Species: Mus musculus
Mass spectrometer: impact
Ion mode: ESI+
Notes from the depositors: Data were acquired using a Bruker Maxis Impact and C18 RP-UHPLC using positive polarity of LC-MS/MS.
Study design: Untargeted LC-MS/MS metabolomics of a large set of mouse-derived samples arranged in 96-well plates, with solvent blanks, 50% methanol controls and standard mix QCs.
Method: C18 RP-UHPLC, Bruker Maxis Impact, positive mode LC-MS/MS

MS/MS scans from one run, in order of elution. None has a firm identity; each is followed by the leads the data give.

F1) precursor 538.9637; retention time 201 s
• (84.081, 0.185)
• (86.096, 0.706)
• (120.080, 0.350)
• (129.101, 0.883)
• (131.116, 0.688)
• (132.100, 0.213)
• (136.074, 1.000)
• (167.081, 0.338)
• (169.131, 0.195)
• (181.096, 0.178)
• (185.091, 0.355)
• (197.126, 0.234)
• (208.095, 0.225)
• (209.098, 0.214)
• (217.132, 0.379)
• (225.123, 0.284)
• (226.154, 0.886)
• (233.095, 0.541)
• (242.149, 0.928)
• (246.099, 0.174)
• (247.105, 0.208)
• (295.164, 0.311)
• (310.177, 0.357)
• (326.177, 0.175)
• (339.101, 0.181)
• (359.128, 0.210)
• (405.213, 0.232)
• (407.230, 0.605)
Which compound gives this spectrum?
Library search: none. No formula scored well. Fragments with one fitting formula: 86.096 C5H12N+, 84.081 C5H10N+. Possible markers: 86.096 (leucine or isoleucine immonium), 84.081 (lysine or pipecolate immonium).

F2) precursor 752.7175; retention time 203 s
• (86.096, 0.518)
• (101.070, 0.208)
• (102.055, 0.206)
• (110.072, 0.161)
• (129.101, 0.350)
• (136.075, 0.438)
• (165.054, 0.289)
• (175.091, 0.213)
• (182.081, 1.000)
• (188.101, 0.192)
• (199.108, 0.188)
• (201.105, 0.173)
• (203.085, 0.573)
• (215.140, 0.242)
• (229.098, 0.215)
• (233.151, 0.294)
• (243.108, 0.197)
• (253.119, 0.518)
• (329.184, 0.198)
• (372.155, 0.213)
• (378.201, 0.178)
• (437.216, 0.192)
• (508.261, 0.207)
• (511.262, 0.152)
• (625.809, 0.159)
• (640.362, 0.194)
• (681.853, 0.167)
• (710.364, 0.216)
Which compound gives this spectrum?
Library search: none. No formula scored well. Fragments with one fitting formula: 102.055 C4H8NO2+, 101.070 C4H9N2O+, 86.096 C5H12N+. Possible markers: 86.096 (leucine or isoleucine immonium).

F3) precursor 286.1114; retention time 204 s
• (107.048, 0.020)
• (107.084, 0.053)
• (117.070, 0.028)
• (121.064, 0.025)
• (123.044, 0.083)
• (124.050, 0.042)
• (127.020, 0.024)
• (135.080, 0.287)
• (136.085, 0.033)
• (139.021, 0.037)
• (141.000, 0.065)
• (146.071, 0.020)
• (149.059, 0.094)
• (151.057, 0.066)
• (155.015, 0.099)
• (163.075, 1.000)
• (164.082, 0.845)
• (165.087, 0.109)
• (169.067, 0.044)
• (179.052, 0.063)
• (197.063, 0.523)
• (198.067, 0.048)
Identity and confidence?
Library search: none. Ranked ion formulas (unconfirmed): C13H20NO4S+, score 0.33.

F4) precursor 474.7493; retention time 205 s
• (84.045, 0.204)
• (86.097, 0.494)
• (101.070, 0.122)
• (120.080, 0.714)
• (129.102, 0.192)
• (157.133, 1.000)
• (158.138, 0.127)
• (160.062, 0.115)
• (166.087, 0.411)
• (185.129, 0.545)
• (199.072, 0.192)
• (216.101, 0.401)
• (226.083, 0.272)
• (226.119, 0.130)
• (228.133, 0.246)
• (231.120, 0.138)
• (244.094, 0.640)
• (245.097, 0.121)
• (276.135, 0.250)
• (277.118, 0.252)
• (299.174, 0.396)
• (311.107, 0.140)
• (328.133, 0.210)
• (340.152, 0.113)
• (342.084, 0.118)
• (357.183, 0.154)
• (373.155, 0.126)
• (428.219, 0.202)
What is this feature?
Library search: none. No formula scored well. Fragments with one fitting formula: 120.080 C8H10N+, 101.070 C4H9N2O+, 86.097 C5H12N+, 84.045 C4H6NO+. Possible markers: 120.080 (phenylalanine immonium), 86.097 (leucine or isoleucine immonium), 84.045 (glutamate or glutamine fragment).

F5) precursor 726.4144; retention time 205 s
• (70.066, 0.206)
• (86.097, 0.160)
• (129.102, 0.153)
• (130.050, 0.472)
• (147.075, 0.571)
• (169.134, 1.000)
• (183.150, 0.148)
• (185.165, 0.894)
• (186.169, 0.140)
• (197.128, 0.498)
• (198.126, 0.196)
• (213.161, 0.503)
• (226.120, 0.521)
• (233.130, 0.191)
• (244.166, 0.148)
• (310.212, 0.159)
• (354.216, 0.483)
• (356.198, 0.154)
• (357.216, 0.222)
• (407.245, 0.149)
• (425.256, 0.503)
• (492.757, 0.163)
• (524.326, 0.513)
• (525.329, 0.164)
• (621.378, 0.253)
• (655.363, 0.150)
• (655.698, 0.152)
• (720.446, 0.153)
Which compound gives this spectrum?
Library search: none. No formula scored well. Fragments with one fitting formula: 169.134 C9H17N2O+, 147.075 C5H11N2O3+, 86.097 C5H12N+, 70.066 C4H8N+. Possible markers: 86.097 (leucine or isoleucine immonium), 70.066 (proline immonium).

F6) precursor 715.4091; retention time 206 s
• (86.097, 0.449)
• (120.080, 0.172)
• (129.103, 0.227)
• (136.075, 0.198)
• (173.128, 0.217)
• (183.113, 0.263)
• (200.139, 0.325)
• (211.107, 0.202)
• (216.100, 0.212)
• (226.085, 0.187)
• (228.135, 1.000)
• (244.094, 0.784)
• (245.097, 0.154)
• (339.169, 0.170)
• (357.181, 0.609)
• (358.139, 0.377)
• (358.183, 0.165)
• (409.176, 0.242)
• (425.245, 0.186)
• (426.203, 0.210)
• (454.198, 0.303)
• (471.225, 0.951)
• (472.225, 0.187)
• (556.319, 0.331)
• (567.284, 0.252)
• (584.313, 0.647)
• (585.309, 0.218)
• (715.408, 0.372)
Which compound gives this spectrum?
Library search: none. No formula scored well. Fragments with one fitting formula: 129.103 C6H13N2O+, 86.097 C5H12N+. Possible markers: 86.097 (leucine or isoleucine immonium).

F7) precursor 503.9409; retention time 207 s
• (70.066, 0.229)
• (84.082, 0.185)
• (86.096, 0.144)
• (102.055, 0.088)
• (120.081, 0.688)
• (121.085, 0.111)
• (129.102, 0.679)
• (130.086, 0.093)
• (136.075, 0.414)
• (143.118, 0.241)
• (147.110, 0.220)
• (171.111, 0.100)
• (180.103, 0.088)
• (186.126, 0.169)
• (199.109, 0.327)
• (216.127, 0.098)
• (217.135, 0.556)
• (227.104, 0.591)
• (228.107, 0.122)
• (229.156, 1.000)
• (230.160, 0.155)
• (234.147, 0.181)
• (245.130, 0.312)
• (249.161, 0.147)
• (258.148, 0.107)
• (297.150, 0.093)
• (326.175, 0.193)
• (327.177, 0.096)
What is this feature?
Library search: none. No formula scored well. Fragments with one fitting formula: 143.118 C7H15N2O+, 120.081 C8H10N+, 102.055 C4H8NO2+, 86.096 C5H12N+, 84.082 C5H10N+, 70.066 C4H8N+. Possible markers: 120.081 (phenylalanine immonium), 84.082 (lysine or pipecolate immonium), 70.066 (proline immonium).

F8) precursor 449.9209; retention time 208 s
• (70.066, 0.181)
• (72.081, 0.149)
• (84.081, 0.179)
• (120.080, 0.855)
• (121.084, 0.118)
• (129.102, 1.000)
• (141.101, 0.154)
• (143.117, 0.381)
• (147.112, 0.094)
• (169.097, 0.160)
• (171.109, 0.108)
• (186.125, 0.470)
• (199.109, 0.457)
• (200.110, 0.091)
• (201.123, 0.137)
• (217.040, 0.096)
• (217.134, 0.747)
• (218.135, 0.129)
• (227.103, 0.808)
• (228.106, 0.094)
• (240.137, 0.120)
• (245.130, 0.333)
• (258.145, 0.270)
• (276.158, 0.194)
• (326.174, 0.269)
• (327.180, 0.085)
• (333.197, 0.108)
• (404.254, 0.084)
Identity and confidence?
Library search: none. No formula scored well. Fragments with one fitting formula: 147.112 C6H15N2O2+, 120.080 C8H10N+, 84.081 C5H10N+, 72.081 C4H10N+, 70.066 C4H8N+. Possible markers: 120.080 (phenylalanine immonium), 84.081 (lysine or pipecolate immonium), 70.066 (proline immonium).

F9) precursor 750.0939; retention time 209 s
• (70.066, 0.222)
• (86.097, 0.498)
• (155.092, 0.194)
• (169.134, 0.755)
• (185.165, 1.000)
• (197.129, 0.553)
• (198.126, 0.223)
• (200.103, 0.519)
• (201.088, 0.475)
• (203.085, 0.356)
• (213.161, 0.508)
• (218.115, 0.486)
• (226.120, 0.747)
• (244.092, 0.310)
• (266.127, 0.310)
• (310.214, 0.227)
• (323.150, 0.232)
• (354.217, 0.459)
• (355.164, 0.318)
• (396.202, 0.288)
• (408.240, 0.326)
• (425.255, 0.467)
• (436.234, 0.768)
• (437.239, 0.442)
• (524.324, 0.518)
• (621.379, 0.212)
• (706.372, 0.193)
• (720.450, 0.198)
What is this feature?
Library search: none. No formula scored well. Fragments with one fitting formula: 169.134 C9H17N2O+, 86.097 C5H12N+, 70.066 C4H8N+. Possible markers: 86.097 (leucine or isoleucine immonium), 70.066 (proline immonium).

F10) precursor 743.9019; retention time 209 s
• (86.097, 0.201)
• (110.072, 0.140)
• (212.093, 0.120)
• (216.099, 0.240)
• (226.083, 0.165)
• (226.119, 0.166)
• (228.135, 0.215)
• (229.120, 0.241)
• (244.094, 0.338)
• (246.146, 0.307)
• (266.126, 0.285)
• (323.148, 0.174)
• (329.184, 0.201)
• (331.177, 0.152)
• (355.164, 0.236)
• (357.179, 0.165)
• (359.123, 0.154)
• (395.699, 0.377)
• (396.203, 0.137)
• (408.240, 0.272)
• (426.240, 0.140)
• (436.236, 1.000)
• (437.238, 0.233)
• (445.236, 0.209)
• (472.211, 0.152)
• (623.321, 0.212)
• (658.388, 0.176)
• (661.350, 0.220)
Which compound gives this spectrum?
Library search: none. No formula scored well. Fragments with one fitting formula: 86.097 C5H12N+. Possible markers: 86.097 (leucine or isoleucine immonium).

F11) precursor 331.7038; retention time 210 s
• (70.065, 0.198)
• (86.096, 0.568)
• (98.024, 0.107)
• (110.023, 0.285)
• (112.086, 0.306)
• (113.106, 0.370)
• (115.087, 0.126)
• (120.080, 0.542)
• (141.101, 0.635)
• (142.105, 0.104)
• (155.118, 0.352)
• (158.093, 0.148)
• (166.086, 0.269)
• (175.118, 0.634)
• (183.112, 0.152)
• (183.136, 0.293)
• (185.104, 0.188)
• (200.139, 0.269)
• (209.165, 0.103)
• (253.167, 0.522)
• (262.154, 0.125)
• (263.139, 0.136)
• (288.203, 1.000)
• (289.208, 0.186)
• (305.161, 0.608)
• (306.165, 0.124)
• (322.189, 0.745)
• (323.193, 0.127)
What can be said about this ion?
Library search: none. No formula scored well. Fragments with one fitting formula: 115.087 C5H11N2O+, 113.106 C6H13N2+, 110.023 C5H4NO2+, 98.024 C4H4NO2+, 86.096 C5H12N+, 70.065 C4H8N+. Possible markers: 86.096 (leucine or isoleucine immonium), 70.065 (proline immonium).

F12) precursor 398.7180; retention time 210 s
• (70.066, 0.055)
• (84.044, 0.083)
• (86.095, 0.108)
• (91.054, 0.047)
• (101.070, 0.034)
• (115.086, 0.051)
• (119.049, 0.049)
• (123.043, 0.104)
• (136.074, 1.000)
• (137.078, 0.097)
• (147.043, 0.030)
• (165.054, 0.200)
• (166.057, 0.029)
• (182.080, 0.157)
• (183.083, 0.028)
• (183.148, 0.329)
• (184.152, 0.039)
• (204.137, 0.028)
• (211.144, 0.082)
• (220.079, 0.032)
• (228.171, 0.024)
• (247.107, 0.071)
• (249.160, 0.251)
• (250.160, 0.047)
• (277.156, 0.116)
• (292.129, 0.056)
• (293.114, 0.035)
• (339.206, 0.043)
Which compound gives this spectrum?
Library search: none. No formula scored well. Fragments with one fitting formula: 115.086 C5H11N2O+, 86.095 C5H12N+, 84.044 C4H6NO+, 70.066 C4H8N+.

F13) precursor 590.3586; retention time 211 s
• (70.065, 0.087) [C4H8N+]
• (86.097, 0.061) [C5H12N+]
• (129.101, 0.041) [C6H13N2O+]
• (130.048, 0.030)
• (136.074, 0.210)
• (147.075, 0.022)
• (185.164, 0.167) [C10H21N2O+]
• (186.167, 0.025)
• (213.158, 0.074)
• (217.134, 0.028)
• (233.128, 1.000) [C13H17N2O2+]
• (234.131, 0.176)
• (235.136, 0.021)
• (261.123, 0.611) [C14H17N2O3+]
• (262.124, 0.094)
• (279.133, 0.032)
• (281.150, 0.541) [C14H21N2O4+]
• (282.153, 0.073)
• (360.190, 0.021)
• (378.204, 0.954) [C19H28N3O5+]
• (379.206, 0.207)
• (380.208, 0.026)
• (491.284, 0.026)
What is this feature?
Ion C30H48N5O7+, likely [M+H]+ of C30H47N5O7; structure open.

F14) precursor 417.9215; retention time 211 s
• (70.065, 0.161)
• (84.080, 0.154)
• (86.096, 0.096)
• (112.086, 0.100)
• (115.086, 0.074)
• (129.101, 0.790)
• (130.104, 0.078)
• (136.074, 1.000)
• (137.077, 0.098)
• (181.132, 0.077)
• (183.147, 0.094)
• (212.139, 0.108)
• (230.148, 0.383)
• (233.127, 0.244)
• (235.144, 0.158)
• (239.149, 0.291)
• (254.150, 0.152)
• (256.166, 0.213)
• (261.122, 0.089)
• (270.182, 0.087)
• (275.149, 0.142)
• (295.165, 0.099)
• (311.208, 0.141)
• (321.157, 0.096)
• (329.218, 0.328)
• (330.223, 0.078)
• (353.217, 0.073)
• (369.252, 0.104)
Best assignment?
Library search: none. No formula scored well. Fragments with one fitting formula: 115.086 C5H11N2O+, 86.096 C5H12N+, 84.080 C5H10N+, 70.065 C4H8N+. Possible markers: 84.080 (lysine or pipecolate immonium), 70.065 (proline immonium).

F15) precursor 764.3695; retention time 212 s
• (120.046, 0.108)
• (148.042, 0.088) [C5H10NO2S+]
• (183.148, 0.320) [C10H19N2O+]
• (185.090, 0.056)
• (188.069, 0.043)
• (205.096, 0.094) [C11H13N2O2+]
• (211.143, 0.416) [C11H19N2O2+]
• (212.144, 0.061)
• (245.094, 0.080)
• (259.073, 0.053)
• (294.179, 0.043)
• (318.180, 0.200) [C17H24N3O3+]
• (332.127, 0.120)
• (350.138, 0.249)
• (351.140, 0.043)
• (358.180, 0.151)
• (415.234, 1.000)
• (416.239, 0.241)
• (447.194, 0.104)
• (498.271, 0.043)
• (532.280, 0.099)
• (560.277, 0.190)
• (561.277, 0.073)
• (562.272, 0.180)
• (563.278, 0.054)
• (700.369, 0.111)
• (701.374, 0.054)
• (764.369, 0.193) [precursor]
Which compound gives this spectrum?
Ion formula probably C35H54N7O10S+.
Structure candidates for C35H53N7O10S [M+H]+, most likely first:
CC(C)CC(NC(=O)C1CCCN1C(=O)C(CCS(C)=O)NC(=O)C(NC(=O)C(N)C(C)O)C(C)O)C(=O)NC(Cc1c[nH]c2ccccc12)C(=O)O (in silico): 11%
CCC(C)C(NC(=O)C1CCCN1C(=O)C(CCS(C)=O)NC(=O)C(NC(=O)C(N)C(C)O)C(C)O)C(=O)NC(Cc1c[nH]c2ccccc12)C(=O)O (in silico): 4%
other: 85%

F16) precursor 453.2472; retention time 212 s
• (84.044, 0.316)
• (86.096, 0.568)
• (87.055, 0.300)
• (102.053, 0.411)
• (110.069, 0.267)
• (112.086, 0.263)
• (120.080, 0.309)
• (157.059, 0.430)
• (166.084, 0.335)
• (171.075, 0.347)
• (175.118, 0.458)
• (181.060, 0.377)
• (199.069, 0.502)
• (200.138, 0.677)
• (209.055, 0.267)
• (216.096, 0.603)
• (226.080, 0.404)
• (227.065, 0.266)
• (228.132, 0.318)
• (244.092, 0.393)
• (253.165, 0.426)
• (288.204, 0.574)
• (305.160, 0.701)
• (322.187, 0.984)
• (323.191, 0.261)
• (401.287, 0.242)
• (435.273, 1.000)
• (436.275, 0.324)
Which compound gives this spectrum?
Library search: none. No formula scored well. Fragments with one fitting formula: 87.055 C3H7N2O+, 86.096 C5H12N+. Possible markers: 86.096 (leucine or isoleucine immonium).

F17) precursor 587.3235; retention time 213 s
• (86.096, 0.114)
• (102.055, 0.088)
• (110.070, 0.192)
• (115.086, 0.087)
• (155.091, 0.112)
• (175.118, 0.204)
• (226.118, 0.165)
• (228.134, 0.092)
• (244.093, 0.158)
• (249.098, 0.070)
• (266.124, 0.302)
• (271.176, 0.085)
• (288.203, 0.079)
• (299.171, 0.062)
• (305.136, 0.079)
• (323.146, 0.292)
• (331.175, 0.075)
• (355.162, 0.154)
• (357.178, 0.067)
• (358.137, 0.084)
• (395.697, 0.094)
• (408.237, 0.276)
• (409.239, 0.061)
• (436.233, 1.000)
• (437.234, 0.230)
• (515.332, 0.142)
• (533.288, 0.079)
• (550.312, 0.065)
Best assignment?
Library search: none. No formula scored well. Fragments with one fitting formula: 115.086 C5H11N2O+, 102.055 C4H8NO2+, 86.096 C5H12N+.

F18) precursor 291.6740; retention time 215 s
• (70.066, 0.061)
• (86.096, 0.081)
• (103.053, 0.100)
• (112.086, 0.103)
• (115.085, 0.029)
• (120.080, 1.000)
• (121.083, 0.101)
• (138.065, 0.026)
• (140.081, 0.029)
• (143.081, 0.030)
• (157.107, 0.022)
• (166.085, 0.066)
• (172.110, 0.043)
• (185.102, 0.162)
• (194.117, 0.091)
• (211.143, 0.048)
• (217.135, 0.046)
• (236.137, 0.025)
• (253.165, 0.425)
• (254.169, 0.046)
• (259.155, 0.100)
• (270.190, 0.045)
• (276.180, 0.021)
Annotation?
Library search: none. No formula scored well. Fragments with one fitting formula: 86.096 C5H12N+, 70.066 C4H8N+.

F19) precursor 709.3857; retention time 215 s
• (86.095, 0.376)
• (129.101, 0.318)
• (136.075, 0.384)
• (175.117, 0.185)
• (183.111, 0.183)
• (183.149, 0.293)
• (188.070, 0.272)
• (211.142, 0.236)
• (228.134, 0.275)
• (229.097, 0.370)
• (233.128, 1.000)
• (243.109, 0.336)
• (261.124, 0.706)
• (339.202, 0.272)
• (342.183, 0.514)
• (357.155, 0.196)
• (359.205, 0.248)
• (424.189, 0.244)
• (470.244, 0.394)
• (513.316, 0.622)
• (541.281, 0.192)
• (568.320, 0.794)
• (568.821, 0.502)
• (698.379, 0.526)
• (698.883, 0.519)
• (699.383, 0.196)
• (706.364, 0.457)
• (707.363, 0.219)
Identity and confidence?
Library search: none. No formula scored well. Fragments with one fitting formula: 86.095 C5H12N+. Possible markers: 86.095 (leucine or isoleucine immonium).
